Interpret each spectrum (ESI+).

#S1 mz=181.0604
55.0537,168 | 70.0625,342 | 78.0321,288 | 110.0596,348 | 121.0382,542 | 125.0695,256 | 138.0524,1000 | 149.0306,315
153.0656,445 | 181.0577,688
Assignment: Neutral losses: CO to 153.0656. By mass alone: 55.0537 C4H7+. Observed at 36 s.

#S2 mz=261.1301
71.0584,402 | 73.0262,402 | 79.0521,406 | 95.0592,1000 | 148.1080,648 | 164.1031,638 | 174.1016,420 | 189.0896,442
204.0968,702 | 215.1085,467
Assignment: No confident match or formula. Observed at 44 s.

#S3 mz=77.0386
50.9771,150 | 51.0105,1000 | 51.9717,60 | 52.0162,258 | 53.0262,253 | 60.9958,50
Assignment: Best ion formula, uncertain: C6H5+. Much of the strong signal is not assigned to this ion. Observed at 50 s.

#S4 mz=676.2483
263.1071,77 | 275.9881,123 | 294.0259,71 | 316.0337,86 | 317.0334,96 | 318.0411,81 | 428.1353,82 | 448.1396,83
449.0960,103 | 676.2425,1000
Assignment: Formula candidates: C38H39NNaO9+ (score 0.42, explains 96%). Observed at 60 s.

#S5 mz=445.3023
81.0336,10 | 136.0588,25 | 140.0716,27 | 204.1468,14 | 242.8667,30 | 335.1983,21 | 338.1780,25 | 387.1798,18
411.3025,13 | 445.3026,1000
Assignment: By mass alone: 140.0716 C7H10NO2+. Observed at 108 s.

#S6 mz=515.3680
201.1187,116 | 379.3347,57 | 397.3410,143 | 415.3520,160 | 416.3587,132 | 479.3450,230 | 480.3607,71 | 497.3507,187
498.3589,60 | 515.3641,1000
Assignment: Neutral losses: 2 H2O to 479.3450. Observed at 114 s.

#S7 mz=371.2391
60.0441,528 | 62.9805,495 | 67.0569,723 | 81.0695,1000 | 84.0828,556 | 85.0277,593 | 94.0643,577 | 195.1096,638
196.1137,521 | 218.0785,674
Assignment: By mass alone: 60.0441 C2H6NO+. Observed at 117 s.

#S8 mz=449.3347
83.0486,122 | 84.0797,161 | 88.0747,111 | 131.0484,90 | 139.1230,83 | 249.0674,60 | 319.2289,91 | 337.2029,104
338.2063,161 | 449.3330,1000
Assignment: By mass alone: 139.1230 C8H15N2+, 88.0747 C4H10NO+, 84.0797 C5H10N+. Observed at 118 s.

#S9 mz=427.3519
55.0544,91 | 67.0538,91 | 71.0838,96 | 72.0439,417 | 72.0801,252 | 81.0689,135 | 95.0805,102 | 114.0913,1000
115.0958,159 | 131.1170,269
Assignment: Best ion formula, uncertain: C24H47N2O4+. (p = 0.58). Observed at 118 s.
Structure candidates for C24H46N2O4 [M+H]+, most likely first: CC(=O)NCCCCNC(=O)CCCCCCCCCCCCCCCCC(=O)O (in silico), p=11%; other, p=89%
Assigned peaks: 131.1170 C6H15N2O+; 114.0913 C6H12NO+; 81.0689 C6H9+; 72.0801 C4H10N+; 72.0439 C3H6NO+; 71.0838 C5H11+; 67.0538 C5H7+; 55.0544 C4H7+

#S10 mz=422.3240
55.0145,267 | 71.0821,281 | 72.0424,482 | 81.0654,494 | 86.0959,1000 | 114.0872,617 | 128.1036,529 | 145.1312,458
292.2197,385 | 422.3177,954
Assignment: By mass alone: 86.0959 C5H12N+. Observed at 119 s.

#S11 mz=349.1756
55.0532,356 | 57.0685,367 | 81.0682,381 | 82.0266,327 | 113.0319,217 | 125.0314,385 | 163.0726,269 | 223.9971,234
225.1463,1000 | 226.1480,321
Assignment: By mass alone: 57.0685 C4H9+, 55.0532 C4H7+. Observed at 120 s.

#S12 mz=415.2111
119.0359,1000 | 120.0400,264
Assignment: Best ion formula, uncertain: C24H31O6+. This scan alone may not settle the call. Much of the strong signal is not assigned to this ion. Observed at 130 s.

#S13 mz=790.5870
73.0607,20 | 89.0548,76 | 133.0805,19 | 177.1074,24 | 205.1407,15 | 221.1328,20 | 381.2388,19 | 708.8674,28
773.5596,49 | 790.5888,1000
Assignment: Best ion formula, uncertain: C39H84NO14+. Observed at 156 s.

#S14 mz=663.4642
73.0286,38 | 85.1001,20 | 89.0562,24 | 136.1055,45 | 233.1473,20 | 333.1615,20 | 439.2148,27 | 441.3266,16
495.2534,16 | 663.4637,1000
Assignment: Ion formula C33H68NaO11+; adduct and structure open. Another ion of the same compound would help confirm this. Observed at 159 s.

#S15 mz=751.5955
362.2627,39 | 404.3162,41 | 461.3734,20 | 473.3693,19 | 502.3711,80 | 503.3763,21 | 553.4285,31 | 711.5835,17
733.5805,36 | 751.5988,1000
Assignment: Neutral losses: H2O to 733.5805. Observed at 171 s.

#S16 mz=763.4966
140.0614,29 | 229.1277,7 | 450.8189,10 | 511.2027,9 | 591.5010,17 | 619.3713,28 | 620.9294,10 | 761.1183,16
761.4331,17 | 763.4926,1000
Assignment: Best ion formula, uncertain: C38H76KO12+. Another ion of the same compound would help confirm this. Observed at 174 s.

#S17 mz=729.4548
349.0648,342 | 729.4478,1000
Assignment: Best ion formula, uncertain: C40H66NaO10+. Another ion of the same compound would help confirm this. Observed at 184 s.

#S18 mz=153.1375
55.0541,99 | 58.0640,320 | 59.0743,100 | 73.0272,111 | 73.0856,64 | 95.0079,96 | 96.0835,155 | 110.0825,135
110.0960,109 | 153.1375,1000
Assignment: Best ion formula, uncertain: C9H17N2+. (p = 0.76). Observed at 240 s.
Assigned peaks: 153.1375 C9H17N2+ (precursor); 110.0960 C7H12N+; 58.0640 C3H8N+; 55.0541 C4H7+

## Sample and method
Species: Antarctic bacteria
MS platform: Agilent QTOF
Project: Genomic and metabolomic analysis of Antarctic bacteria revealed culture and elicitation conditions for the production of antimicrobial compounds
Keywords: Metabolome, Antarctic, Bacteria
Repository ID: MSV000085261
